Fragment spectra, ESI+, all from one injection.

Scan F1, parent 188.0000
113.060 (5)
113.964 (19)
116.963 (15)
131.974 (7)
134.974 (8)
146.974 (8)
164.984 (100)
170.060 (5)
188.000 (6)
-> Reads as inorganic or metal-containing ion. Retention 179 s.

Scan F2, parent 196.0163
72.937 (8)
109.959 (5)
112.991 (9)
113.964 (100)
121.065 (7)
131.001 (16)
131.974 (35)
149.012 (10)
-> Reads as inorganic or metal-containing ion. Retention 180 s.

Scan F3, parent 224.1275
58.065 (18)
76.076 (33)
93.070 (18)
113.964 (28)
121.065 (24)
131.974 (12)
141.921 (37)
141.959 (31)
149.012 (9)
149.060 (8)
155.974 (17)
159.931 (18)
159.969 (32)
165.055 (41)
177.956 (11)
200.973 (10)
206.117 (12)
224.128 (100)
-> Composition C12H18NO3+; not identified further. This scan alone may not settle the call. Retention 184 s.

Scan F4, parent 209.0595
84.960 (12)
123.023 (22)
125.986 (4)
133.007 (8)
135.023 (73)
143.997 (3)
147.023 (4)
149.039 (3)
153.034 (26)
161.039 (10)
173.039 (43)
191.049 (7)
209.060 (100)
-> Probably not a sample metabolite as such: calcium adduct ion, CaC8H13N2O2+. This scan alone may not settle the call. Retention 185 s.

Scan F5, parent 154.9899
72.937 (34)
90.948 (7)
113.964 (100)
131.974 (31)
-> Reads as inorganic or metal-containing ion. Retention 186 s.

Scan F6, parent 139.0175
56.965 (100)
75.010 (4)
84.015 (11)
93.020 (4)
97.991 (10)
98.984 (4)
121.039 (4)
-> Probably not a sample metabolite as such: calcium adduct ion, CaC4H7N2O+. Retention 187 s.

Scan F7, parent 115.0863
56.050 (3) C3H6N+
58.065 (22) C3H8N+
87.092 (14) C4H11N2+
115.087 (100) precursor
-> Tentatively 1,3-Dimethyl-2-imidazolidinone, CN1CCN(C)C1=O (C5H10N2O, [M+H]+). Retention 189 s.
Structure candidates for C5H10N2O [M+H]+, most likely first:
1,3-Dimethyl-2-imidazolidinone, CN1CCN(C)C1=O: 0.68
1-methylpiperazin-2-one, CN1CCNCC1=O: 0.07
none of these: 0.25

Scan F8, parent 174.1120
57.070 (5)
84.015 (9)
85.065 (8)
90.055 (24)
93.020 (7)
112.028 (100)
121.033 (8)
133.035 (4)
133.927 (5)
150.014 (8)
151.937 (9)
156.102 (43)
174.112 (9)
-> Likely formula C8H15NO3 ([M+H]+, ion C8H16NO3+). Much of the strong signal is not assigned to this ion. Retention 190 s.

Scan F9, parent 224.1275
58.065 (15) C3H8N+
93.070 (19) C7H9+
101.060 (10) C5H9O2+
113.964 (28)
121.065 (24) C8H9O+
122.060 (28) C7H8NO+
124.039 (26) C6H6NO2+
131.974 (11)
141.921 (32)
141.958 (28)
155.975 (14)
159.932 (19)
159.969 (29)
164.070 (57) C9H10NO2+
165.055 (48) C9H9O3+
182.081 (72) C9H12NO3+
200.973 (11)
224.128 (100) precursor
-> Tentative composition C12H18NO3+. Retention 190 s.

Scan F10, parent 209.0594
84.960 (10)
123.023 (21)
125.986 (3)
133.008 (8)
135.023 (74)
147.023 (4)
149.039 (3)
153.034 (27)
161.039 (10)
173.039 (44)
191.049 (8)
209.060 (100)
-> Probably not a sample metabolite as such: calcium adduct ion, CaC8H13N2O2+. This scan alone may not settle the call. Retention 190 s.

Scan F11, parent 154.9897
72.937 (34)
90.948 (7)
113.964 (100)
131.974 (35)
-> Reads as inorganic or metal-containing ion. Retention 192 s.

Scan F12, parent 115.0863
56.050 (3) C3H6N+
58.065 (22) C3H8N+
87.092 (14) C4H11N2+
115.087 (100) precursor
-> Tentatively 1,3-Dimethyl-2-imidazolidinone, CN1CCN(C)C1=O (C5H10N2O, [M+H]+). Retention 194 s.
Structure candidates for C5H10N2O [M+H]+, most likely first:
1,3-Dimethyl-2-imidazolidinone, CN1CCN(C)C1=O: 0.68
1-methylpiperazin-2-one, CN1CCNCC1=O: 0.07
none of these: 0.25

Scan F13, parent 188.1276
72.937 (4)
74.060 (7) C3H8NO+
86.060 (7) C4H8NO+
90.948 (5)
95.086 (6) C7H11+
110.060 (7) C6H8NO+
110.096 (29) C7H12N+
113.964 (17)
116.963 (14)
131.974 (5)
134.974 (8)
138.091 (100) C8H12NO+
140.107 (11) C8H14NO+
146.060 (10)
146.974 (6)
156.102 (45) C8H14NO2+
164.984 (98)
170.117 (60) C9H16NO2+
-> Likely formula C9H17NO3 ([M+H]+, ion C9H18NO3+). Retention 194 s.

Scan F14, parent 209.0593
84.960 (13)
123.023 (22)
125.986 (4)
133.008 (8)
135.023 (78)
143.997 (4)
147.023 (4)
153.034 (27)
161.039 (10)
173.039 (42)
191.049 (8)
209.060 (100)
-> Probably not a sample metabolite as such: calcium adduct ion, CaC8H13N2O2+. This scan alone may not settle the call. Retention 195 s.

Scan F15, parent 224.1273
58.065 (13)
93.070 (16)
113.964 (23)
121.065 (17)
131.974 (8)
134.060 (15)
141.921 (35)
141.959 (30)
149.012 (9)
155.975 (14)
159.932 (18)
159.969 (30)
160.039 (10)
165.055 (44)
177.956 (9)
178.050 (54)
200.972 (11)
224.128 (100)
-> Tentative composition C12H18NO3+. Much of the strong signal is not assigned to this ion. Retention 196 s.

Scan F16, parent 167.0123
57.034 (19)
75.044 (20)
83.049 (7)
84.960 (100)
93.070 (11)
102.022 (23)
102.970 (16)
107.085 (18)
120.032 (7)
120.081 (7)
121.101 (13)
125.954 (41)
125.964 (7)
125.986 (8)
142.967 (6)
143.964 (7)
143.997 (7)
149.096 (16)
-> Reads as inorganic or metal-containing ion. This scan alone may not settle the call. Retention 197 s.

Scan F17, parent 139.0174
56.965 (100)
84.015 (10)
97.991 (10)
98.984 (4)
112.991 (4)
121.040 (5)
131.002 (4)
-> Probably not a sample metabolite as such: calcium adduct ion, CaC4H7N2O+. Retention 198 s.

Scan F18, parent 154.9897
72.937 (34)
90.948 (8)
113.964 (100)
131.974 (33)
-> Reads as inorganic or metal-containing ion. Retention 199 s.

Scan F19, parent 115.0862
56.050 (3) C3H6N+
58.065 (22) C3H8N+
87.092 (15) C4H11N2+
115.087 (100) precursor
-> Tentatively 1,3-Dimethyl-2-imidazolidinone, CN1CCN(C)C1=O (C5H10N2O, [M+H]+). Retention 199 s.
Structure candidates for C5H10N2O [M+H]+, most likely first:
1,3-Dimethyl-2-imidazolidinone, CN1CCN(C)C1=O: 0.68
1-methylpiperazin-2-one, CN1CCNCC1=O: 0.07
none of these: 0.25

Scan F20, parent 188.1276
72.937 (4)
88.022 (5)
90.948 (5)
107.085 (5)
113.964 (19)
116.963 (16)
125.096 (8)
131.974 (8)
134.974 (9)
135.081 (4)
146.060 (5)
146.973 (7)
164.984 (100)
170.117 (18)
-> Likely formula C9H17NO3 ([M+H]+, ion C9H18NO3+). Much of the strong signal is not assigned to this ion. Retention 200 s.

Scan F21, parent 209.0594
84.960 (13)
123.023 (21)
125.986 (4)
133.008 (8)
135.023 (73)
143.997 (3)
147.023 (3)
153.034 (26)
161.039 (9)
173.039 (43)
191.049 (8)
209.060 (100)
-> Precursor loses H2O to 191.049, 2 H2O to 173.039. Tentative formulas, best first: C14H9O2+ (score 0.89, explains 64%). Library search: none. Retention 201 s.

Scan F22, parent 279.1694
86.096 (100) C5H12N+
120.081 (15) C8H10N+
149.023 (5) C8H5O3+
166.086 (10) C9H12NO2+
-> [M+H]+ of C15H22N2O3; a weak lead is H-Leu-Phe-OH, CC(C)CC(N)C(=O)NC(Cc1ccccc1)C(=O)O or something close to it. Class: Carboxylic acids and derivatives. Retention 201 s.
Structure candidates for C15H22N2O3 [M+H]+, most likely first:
H-Leu-Phe-OH, CC(C)CC(N)C(=O)NC(Cc1ccccc1)C(=O)O: 0.53
H-Ile-Phe, CCC(C)C(N)C(=O)NC(Cc1ccccc1)C(=O)O: 0.06
none of these: 0.41

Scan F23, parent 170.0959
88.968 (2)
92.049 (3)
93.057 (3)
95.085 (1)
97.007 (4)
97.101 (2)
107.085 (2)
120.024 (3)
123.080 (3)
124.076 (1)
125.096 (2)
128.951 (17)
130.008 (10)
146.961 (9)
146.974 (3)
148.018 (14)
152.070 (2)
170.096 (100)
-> Tentative composition C12H12N+. Retention 202 s.

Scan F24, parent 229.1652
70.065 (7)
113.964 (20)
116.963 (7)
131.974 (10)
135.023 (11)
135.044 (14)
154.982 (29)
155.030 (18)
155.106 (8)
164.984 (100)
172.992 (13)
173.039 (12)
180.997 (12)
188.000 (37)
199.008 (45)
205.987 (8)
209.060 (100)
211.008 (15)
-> Tentative composition C10H21N4O2+. The call may need more than this one scan. Much of the strong signal is not assigned to this ion. Retention 203 s.

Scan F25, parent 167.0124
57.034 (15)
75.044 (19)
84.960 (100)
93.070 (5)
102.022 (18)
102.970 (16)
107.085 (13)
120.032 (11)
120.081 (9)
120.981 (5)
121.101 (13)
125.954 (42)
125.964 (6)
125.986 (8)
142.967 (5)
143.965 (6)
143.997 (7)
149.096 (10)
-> Reads as inorganic or metal-containing ion. This scan alone may not settle the call. Retention 203 s.

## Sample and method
Organism: Gorilla gorilla
MS platform: Q Exactive
Preparation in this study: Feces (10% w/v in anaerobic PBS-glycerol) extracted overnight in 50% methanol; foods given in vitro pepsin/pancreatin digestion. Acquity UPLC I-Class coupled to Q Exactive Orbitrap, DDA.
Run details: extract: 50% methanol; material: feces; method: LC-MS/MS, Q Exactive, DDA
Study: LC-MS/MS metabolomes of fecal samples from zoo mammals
Keywords: Feces
